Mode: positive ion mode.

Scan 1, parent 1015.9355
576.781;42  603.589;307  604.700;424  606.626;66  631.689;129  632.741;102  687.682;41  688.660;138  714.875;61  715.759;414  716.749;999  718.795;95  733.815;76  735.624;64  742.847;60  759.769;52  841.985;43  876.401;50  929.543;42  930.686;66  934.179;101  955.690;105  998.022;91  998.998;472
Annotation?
Best ion formula, uncertain: C64H123N2O6+. Another ion of the same compound would help confirm this. It comes off at 30.6 min.

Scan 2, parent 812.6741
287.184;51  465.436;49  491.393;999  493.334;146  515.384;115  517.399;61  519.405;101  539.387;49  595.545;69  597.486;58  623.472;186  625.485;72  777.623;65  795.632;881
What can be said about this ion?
Best ion formula, uncertain: C51H90NO6+. It comes off at 25.4 min.

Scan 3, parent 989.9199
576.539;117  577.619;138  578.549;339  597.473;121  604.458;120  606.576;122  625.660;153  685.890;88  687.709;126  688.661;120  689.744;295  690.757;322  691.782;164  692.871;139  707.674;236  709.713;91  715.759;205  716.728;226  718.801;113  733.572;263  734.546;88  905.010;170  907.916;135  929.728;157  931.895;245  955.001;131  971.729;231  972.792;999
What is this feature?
Best ion formula, uncertain: C62H121N2O6+. Another ion of the same compound would help confirm this. It comes off at 30.5 min.

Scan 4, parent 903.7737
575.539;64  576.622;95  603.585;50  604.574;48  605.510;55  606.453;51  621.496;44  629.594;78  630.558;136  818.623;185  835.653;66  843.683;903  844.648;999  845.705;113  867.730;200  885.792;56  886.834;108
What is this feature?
Best ion formula, uncertain: C55H103N2O7+. Another ion of the same compound would help confirm this. Some main peaks are unassigned, so the spectrum may be mixed. It comes off at 25.1 min.

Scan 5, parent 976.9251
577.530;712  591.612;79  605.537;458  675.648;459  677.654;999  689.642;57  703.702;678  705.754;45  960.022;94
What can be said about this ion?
Best ion formula, uncertain: C62H122NO6+. It comes off at 31.3 min.

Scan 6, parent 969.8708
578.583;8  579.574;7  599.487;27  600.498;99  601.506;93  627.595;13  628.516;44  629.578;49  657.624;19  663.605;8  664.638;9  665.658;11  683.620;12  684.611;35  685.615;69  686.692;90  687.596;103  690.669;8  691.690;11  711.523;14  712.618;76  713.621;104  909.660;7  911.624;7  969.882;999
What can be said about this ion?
Best ion formula, uncertain: C63H115O6+. The selected precursor is its M+2 isotope peak. It comes off at 30.9 min.

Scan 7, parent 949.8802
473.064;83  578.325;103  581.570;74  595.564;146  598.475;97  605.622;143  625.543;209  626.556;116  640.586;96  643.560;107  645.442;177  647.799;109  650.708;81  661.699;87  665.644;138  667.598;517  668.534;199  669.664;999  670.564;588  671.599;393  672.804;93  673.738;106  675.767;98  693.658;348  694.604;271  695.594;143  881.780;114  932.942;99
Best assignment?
Best ion formula, uncertain: C59H115N2O6+. The selected precursor is its M+2 isotope peak. It comes off at 29.3 min.

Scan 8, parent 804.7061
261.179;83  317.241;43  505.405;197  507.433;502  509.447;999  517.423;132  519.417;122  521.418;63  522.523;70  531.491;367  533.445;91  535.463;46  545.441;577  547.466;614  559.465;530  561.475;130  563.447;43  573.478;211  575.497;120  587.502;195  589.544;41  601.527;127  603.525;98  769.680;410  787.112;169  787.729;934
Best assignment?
Composition C50H94NO6+; not identified further. It comes off at 26.5 min.

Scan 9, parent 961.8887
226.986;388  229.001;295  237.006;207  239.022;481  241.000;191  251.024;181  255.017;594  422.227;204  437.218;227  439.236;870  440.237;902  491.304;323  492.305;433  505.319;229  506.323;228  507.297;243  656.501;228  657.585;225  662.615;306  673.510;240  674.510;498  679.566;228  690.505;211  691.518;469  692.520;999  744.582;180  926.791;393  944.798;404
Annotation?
Best ion formula, uncertain: C60H117N2O6+. Another ion of the same compound would help confirm this. It comes off at 29.6 min.

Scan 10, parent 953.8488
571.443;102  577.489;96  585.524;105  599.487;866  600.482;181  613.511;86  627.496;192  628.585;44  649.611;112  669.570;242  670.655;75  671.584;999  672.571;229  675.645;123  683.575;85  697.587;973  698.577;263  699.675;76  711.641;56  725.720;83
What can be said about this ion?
Best ion formula, uncertain: C60H114NaO6+. Another ion of the same compound would help confirm this. It comes off at 30.4 min.

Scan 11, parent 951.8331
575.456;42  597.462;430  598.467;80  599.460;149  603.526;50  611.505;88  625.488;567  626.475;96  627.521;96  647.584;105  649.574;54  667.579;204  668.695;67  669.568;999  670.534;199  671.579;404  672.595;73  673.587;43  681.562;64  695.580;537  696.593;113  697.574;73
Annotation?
Best ion formula, uncertain: C62H111O6+. This scan alone may not settle the call. It comes off at 29.6 min.

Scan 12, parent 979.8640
575.517;61(C39H68NaO+)  597.446;779(C36H62NaO5+)  603.502;46  611.528;70  625.513;671  639.609;52(C44H79O2+)  673.640;58  675.707;71  677.693;101  695.557;419(C43H76NaO5+)  697.590;547  699.588;973  701.610;85(C45H81O5+)  709.591;53  723.624;999(C46H84NaO4+)  725.669;84
Annotation?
Best ion formula, uncertain: C62H116NaO6+. It comes off at 30.5 min.

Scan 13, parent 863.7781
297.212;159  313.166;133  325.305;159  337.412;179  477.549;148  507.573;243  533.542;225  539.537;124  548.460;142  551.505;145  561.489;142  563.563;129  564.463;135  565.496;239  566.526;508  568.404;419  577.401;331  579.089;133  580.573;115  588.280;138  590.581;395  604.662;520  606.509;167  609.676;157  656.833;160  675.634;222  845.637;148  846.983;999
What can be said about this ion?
Best ion formula, uncertain: C53H103N2O6+. Another ion of the same compound would help confirm this. It comes off at 27.6 min.

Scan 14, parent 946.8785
575.541;68(C38H71O3+)  577.547;177  589.562;51  603.573;430(C40H75O3+)  605.600;91  645.644;91  647.622;999  649.645;97  673.648;201(C45H85O3+)  675.681;60  929.847;159
Identity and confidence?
Best ion formula, uncertain: C60H116NO6+. Class: Glycerolipids. Confidence 0.86. It comes off at 29.6 min.

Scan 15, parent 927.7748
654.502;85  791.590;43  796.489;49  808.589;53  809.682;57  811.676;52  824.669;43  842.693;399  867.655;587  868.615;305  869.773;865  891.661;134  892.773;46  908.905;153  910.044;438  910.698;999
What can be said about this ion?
Best ion formula, uncertain: C57H103N2O7+. Another ion of the same compound would help confirm this. It comes off at 25.0 min.

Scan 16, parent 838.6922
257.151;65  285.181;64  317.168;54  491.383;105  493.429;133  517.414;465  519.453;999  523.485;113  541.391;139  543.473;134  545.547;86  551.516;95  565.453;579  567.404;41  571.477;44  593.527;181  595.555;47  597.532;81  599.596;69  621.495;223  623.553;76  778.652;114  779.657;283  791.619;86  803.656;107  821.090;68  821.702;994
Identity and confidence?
Best ion formula, uncertain: C53H92NO6+. It comes off at 25.6 min.

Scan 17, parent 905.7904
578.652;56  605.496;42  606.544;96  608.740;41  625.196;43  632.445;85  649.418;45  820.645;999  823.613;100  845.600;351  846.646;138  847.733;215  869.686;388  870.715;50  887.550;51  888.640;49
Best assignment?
Best ion formula, uncertain: C55H105N2O7+. Another ion of the same compound would help confirm this. Some main peaks are unassigned, so the spectrum may be mixed. It comes off at 25.8 min.

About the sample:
Sample origin: Homo sapiens
Mass spectrometer: LTQ Velos ETD
Material: blood plasma
Clinical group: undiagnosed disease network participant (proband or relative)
Method: LC-MS/MS lipidomics positive mode
Study: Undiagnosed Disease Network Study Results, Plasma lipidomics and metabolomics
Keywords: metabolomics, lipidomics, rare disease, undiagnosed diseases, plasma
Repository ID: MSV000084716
